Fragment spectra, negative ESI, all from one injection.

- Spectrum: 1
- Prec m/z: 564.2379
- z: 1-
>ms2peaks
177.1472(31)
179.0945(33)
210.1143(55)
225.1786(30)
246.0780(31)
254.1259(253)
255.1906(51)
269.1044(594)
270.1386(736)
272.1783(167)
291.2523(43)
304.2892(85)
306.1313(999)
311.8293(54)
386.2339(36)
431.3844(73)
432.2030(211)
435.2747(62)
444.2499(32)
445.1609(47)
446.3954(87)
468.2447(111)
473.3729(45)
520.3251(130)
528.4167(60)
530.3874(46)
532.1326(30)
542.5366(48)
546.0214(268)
Formula candidates: C27H38N3O8S-, score 0.25. tR 64.5 min. CE 35.

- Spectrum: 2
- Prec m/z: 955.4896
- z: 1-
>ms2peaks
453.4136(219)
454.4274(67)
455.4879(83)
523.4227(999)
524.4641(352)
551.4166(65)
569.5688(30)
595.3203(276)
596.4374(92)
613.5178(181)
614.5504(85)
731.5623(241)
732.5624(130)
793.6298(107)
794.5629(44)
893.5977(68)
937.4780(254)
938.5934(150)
Best ion formula, uncertain: C48H75O19-. Some main peaks are unassigned, so the spectrum may be mixed. tR 64.7 min. CE 35.

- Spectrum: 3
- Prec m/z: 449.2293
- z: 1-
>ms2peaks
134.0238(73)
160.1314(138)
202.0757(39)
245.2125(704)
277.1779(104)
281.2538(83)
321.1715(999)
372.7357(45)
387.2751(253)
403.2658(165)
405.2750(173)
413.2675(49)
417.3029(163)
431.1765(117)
Not annotated. tR 64.9 min. CE 35.

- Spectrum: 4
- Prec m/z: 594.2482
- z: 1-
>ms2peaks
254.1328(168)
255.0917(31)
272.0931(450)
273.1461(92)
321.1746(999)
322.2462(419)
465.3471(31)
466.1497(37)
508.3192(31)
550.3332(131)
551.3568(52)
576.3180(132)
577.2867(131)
Formula candidates: C28H40N3O9S-, score 0.09. tR 65.1 min. CE 35.

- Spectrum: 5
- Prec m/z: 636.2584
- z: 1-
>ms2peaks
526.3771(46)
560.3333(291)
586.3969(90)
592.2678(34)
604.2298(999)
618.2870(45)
Formula candidates: C31H43NO11P-, score 0.18. tR 66.4 min. CE 35.

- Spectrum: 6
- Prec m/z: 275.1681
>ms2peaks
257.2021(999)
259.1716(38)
Best ion formula, uncertain: C14H27O3S-. A better scan would help confirm this. Some main peaks are unassigned, so the spectrum may be mixed. tR 66.5 min. CE 35.

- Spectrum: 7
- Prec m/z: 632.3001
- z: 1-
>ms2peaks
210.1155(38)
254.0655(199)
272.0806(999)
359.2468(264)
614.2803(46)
Formula candidates: C32H46N3O8S-, score 0.17. tR 67.8 min. CE 35.

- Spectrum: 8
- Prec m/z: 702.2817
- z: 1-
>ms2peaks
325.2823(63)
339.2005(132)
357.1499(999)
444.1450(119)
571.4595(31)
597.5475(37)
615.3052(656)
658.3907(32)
No annotation. tR 68.6 min. CE 35.

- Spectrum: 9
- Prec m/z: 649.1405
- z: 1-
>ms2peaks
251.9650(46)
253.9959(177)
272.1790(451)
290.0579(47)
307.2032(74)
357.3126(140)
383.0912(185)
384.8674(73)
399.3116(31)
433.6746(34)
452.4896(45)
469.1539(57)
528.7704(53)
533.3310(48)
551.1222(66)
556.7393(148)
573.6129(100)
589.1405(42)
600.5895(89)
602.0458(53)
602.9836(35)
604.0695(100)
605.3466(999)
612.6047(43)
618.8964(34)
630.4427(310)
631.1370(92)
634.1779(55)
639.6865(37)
Best ion formula, uncertain: C29H29O17-. Some main peaks are unassigned, so the spectrum may be mixed. tR 69.6 min. CE 35.

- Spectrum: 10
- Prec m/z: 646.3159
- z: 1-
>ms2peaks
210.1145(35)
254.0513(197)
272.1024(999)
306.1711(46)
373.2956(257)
Formula candidates: C34H49NO9P-, score 0.46. tR 70.5 min. CE 35.

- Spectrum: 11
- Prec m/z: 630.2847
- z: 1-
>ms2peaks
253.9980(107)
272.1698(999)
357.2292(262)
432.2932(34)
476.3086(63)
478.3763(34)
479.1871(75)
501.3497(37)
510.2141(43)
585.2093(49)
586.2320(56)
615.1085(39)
Formula candidates: C32H44N3O8S-, score 0.26. tR 70.9 min. CE 35.

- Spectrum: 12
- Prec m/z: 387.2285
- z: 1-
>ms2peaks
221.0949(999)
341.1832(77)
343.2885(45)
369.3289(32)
Best ion formula, uncertain: C22H31N2O4-. A better scan would help confirm this. tR 71.3 min. CE 35.

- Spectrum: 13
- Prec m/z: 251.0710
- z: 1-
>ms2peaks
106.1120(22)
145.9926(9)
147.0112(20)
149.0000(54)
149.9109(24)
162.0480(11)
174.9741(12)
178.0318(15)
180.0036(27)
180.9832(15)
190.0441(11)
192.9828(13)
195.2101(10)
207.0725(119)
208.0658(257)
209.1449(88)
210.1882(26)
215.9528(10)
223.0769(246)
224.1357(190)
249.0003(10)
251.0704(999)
Best ion formula, uncertain: C16H11O3-. A better scan would help confirm this. tR 72.8 min. CE 35.

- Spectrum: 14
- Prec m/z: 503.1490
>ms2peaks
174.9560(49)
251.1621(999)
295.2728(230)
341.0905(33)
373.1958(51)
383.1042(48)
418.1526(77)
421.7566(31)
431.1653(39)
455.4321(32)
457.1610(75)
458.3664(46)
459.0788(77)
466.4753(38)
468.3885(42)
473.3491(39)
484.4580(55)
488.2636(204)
Formula candidates: C24H27N2O8S-, score 0.12. tR 72.9 min. CE 35.

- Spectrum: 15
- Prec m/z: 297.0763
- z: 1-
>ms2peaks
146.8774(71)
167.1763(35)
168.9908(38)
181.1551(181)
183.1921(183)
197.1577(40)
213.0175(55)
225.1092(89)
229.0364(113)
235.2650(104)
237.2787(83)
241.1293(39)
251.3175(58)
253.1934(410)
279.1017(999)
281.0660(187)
Best ion formula, uncertain: C17H13O5-. A better scan would help confirm this. Some main peaks are unassigned, so the spectrum may be mixed. tR 73.0 min. CE 35.

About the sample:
Listed for the study as a whole: Petroselinum crispum, blank sample
Acquired on: LTQ-FT (Thermo Fisher Scientific)
This injection: tissue: root; cultivar: Paramount; organism: Petroselinum crispum; treatment: cultivation shelf grown
Title: LC-MS analysis of parsley
